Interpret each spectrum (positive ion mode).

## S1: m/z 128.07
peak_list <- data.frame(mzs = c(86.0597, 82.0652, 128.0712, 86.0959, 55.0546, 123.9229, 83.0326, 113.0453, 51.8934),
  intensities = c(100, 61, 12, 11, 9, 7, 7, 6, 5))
Low-mass fragments fit 86.0597 C4H8NO+, 82.0652 C5H8N+, 55.0546 C4H7+. Observed at 6.3 min.

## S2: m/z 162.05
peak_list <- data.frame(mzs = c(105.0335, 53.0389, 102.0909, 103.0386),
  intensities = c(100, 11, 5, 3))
Unknown. Observed at 6.3 min.

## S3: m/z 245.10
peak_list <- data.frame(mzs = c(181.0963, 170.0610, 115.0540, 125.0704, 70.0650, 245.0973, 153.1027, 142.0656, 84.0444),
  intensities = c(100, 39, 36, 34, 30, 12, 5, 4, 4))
Low-mass fragments fit 115.0540 C9H7+, 70.0650 C4H8N+. Observed at 6.5 min.

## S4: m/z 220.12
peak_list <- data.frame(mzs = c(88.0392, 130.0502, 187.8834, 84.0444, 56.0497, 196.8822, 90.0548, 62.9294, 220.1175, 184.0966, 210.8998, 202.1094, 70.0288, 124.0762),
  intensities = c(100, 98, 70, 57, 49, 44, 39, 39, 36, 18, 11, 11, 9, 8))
Low-mass fragments fit 130.0502 C5H8NO3+, 84.0444 C4H6NO+, 70.0288 C3H4NO+, 56.0497 C3H6N+. Observed at 6.6 min.

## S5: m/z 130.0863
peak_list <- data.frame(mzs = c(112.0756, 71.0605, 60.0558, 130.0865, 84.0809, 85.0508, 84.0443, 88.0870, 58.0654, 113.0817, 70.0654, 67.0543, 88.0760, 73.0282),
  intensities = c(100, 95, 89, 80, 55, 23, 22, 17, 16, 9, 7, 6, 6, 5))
Low-mass fragments fit 112.0756 C6H10NO+, 88.0870 C3H10N3+, 88.0760 C4H10NO+, 84.0809 C5H10N+, 84.0443 C4H6NO+, 73.0282 C3H5O2+, 71.0605 C3H7N2+, 70.0654 C4H8N+, 67.0543 C5H7+, 58.0654 C3H8N+. Observed at 6.8 min.

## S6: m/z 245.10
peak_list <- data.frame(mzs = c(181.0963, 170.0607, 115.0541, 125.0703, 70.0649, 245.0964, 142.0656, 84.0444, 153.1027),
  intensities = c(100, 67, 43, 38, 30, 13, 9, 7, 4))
Low-mass fragments fit 115.0541 C9H7+, 84.0444 C4H6NO+, 70.0649 C4H8N+. Observed at 6.9 min.

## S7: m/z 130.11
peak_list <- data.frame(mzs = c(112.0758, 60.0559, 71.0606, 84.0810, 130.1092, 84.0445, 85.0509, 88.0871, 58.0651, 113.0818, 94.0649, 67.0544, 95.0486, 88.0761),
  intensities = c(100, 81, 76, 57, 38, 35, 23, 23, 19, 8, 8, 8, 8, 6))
Low-mass fragments fit 88.0871 C3H10N3+, 88.0761 C4H10NO+, 84.0810 C5H10N+, 71.0606 C3H7N2+, 58.0651 C3H8N+. Observed at 6.9 min.

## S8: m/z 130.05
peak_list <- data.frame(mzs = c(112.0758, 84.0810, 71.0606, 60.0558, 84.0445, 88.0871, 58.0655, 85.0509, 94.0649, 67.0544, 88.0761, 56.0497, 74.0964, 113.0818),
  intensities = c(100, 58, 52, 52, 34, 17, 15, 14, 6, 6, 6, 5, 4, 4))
Low-mass fragments fit 84.0445 C4H6NO+, 67.0544 C5H7+, 58.0655 C3H8N+. Observed at 7.0 min.

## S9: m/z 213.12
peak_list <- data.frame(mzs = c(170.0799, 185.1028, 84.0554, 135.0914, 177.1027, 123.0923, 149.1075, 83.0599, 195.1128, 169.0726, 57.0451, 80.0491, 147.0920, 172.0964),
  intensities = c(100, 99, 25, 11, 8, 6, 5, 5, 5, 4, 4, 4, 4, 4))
Not annotated. Observed at 7.0 min.

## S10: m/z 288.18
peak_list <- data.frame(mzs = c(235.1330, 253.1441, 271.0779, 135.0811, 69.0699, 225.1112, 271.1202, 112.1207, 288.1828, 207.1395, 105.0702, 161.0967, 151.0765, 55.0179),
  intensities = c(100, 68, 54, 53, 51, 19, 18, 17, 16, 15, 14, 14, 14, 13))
Low-mass fragments fit 105.0702 C8H9+, 69.0699 C5H9+, 55.0179 C3H3O+. Observed at 7.0 min.

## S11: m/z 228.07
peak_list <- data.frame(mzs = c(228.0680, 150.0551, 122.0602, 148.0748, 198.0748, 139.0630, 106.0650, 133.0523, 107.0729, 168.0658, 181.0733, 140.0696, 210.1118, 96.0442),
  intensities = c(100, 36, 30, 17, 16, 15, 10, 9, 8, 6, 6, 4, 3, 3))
Low-mass fragments fit 168.0658 C8H10NO3+, 122.0602 C7H8NO+, 106.0650 C7H8N+, 96.0442 C5H6NO+. Observed at 7.1 min.

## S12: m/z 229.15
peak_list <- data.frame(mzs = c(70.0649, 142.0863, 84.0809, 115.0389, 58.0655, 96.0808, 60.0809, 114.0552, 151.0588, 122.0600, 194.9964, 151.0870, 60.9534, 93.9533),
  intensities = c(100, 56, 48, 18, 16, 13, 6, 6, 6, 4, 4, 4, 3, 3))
Low-mass fragments fit 96.0808 C6H10N+, 84.0809 C5H10N+, 60.0809 C3H10N+, 58.0655 C3H8N+. Observed at 7.1 min.

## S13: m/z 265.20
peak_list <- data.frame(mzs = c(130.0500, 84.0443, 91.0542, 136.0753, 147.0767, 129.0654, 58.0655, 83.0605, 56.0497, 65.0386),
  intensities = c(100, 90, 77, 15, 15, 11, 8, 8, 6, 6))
Low-mass fragments fit 136.0753 C8H10NO+, 91.0542 C7H7+, 84.0443 C4H6NO+, 83.0605 C4H7N2+, 65.0386 C5H5+, 58.0655 C3H8N+, 56.0497 C3H6N+. Observed at 7.1 min.

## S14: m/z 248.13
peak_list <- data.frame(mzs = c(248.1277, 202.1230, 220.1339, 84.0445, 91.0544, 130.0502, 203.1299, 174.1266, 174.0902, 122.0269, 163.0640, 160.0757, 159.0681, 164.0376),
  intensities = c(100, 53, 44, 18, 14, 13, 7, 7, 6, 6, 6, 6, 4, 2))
Low-mass fragments fit 130.0502 C5H8NO3+, 91.0544 C7H7+, 84.0445 C4H6NO+. Observed at 7.2 min.

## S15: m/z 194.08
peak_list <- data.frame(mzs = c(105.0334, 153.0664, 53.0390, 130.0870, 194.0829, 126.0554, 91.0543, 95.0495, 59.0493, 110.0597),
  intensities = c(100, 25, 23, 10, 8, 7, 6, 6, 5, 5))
Low-mass fragments fit 153.0664 C7H9N2O2+, 126.0554 C6H8NO2+, 95.0495 C6H7O+, 91.0543 C7H7+, 53.0390 C4H5+. Observed at 7.2 min.

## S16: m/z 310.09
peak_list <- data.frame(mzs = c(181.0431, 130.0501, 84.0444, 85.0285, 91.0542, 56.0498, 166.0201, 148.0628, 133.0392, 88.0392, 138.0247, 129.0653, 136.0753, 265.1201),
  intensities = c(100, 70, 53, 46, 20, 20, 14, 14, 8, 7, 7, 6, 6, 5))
Low-mass fragments fit 136.0753 C8H10NO+, 133.0392 C7H5N2O+, 130.0501 C5H8NO3+, 91.0542 C7H7+, 88.0392 C3H6NO2+, 85.0285 C4H5O2+, 84.0444 C4H6NO+, 56.0498 C3H6N+. Observed at 7.2 min.

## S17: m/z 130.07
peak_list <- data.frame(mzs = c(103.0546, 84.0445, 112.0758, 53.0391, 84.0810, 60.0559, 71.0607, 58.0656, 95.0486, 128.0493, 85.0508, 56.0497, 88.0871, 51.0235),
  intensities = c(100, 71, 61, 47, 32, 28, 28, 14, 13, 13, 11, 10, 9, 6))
Low-mass fragments fit 84.0810 C5H10N+, 58.0656 C3H8N+, 56.0497 C3H6N+, 53.0391 C4H5+. Observed at 7.2 min.

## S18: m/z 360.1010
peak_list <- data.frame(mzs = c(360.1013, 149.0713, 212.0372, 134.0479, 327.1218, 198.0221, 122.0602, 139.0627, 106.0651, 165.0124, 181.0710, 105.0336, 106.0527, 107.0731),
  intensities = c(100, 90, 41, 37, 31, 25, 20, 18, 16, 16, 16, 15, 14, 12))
Low-mass fragments fit 122.0602 C7H8NO+, 106.0651 C7H8N+. Observed at 7.2 min.

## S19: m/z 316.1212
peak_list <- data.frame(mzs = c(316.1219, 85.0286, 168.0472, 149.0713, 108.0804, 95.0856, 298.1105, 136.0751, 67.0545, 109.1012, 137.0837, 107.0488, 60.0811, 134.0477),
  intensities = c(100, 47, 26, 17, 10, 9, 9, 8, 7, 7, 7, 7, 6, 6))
Low-mass fragments fit 109.1012 C8H13+, 108.0804 C7H10N+, 107.0488 C7H7O+, 95.0856 C7H11+, 85.0286 C4H5O2+, 67.0545 C5H7+, 60.0811 C3H10N+. Observed at 7.2 min.

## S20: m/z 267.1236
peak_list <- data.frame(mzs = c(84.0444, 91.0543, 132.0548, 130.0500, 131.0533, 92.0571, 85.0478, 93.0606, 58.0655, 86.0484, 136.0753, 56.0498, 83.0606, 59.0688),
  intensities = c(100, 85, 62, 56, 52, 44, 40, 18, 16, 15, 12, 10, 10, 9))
Low-mass fragments fit 136.0753 C8H10NO+, 130.0500 C5H8NO3+, 91.0543 C7H7+, 84.0444 C4H6NO+, 83.0606 C4H7N2+, 58.0655 C3H8N+, 56.0498 C3H6N+. Observed at 7.2 min.

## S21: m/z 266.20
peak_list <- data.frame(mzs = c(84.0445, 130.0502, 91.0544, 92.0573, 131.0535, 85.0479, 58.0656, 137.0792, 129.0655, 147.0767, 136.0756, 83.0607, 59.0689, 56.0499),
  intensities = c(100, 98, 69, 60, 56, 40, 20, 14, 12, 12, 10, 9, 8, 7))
Low-mass fragments fit 58.0656 C3H8N+, 56.0499 C3H6N+. Observed at 7.2 min.

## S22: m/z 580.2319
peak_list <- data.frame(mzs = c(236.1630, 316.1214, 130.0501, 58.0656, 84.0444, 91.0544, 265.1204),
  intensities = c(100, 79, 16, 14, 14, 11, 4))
Low-mass fragments fit 130.0501 C5H8NO3+, 91.0544 C7H7+, 84.0444 C4H6NO+, 58.0656 C3H8N+. Observed at 7.3 min.

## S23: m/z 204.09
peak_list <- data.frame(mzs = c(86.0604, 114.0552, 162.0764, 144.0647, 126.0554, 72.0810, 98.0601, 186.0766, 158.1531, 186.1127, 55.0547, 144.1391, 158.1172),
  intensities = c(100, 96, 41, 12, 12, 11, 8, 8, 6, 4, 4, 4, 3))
Low-mass fragments fit 98.0601 C5H8NO+, 86.0604 C4H8NO+, 72.0810 C4H10N+. Observed at 7.3 min.

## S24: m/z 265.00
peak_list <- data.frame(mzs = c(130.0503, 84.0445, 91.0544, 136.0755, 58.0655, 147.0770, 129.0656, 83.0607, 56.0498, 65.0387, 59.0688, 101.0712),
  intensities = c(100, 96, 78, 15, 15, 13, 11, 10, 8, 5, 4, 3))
Low-mass fragments fit 65.0387 C5H5+, 58.0655 C3H8N+, 56.0498 C3H6N+. Observed at 7.3 min.

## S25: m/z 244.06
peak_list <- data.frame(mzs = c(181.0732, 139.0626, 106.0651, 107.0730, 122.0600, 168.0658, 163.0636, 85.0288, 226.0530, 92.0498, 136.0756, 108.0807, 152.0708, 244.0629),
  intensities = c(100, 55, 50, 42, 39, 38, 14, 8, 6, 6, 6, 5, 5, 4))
Low-mass fragments fit 168.0658 C8H10NO3+, 152.0708 C8H10NO2+, 122.0600 C7H8NO+, 106.0651 C7H8N+, 92.0498 C6H6N+, 85.0288 C4H5O2+. Observed at 7.3 min.

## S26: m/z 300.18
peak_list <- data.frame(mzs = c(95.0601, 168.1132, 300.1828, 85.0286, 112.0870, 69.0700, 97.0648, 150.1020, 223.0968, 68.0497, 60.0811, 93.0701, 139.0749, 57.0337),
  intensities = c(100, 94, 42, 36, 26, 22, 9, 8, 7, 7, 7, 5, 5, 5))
Low-mass fragments fit 168.1132 C8H14N3O+, 112.0870 C5H10N3+, 97.0648 C6H9O+, 95.0601 C5H7N2+, 93.0701 C7H9+, 85.0286 C4H5O2+, 69.0700 C5H9+, 68.0497 C4H6N+, 60.0811 C3H10N+. Observed at 7.4 min.

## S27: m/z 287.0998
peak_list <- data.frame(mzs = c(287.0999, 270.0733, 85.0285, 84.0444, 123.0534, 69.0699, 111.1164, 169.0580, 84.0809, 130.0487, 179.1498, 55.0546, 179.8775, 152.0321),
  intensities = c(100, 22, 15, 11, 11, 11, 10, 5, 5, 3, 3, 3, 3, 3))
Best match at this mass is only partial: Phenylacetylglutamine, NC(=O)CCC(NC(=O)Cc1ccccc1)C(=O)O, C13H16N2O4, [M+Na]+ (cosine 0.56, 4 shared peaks). Low-mass fragments fit 85.0285 C4H5O2+, 84.0809 C5H10N+, 84.0444 C4H6NO+, 69.0699 C5H9+, 55.0546 C4H7+. Observed at 7.4 min.

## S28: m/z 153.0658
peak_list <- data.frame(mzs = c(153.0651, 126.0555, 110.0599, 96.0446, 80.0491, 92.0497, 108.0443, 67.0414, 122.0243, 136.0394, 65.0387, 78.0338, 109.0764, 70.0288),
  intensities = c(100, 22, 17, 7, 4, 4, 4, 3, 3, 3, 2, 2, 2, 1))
Low-mass fragments fit 110.0599 C6H8NO+, 109.0764 C6H9N2+, 108.0443 C6H6NO+, 96.0446 C5H6NO+, 92.0497 C6H6N+, 80.0491 C5H6N+, 78.0338 C5H4N+, 70.0288 C3H4NO+, 65.0387 C5H5+. Observed at 7.4 min.

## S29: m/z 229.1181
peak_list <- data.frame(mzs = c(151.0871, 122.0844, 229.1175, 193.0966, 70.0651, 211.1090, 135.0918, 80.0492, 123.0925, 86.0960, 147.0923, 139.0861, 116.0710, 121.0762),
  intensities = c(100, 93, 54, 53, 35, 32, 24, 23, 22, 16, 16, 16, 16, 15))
Low-mass fragments fit 135.0918 C8H11N2+, 121.0762 C7H9N2+, 116.0710 C5H10NO2+, 86.0960 C5H12N+, 80.0492 C5H6N+, 70.0651 C4H8N+. Observed at 7.4 min.

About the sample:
Source: Homo sapiens
MS platform: Q Exactive
Study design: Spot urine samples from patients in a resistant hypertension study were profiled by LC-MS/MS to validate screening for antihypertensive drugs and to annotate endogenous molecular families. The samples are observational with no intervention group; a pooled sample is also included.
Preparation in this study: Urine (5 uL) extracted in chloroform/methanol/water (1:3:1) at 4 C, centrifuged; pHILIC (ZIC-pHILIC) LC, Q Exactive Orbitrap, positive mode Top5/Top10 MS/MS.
Method: pHILIC, Q Exactive, positive mode MS/MS
Material: urine
Smoking: ExSmoker
Clinical group: resistant hypertension patients
Extract: chloroform/methanol/water (1:3:1)
Data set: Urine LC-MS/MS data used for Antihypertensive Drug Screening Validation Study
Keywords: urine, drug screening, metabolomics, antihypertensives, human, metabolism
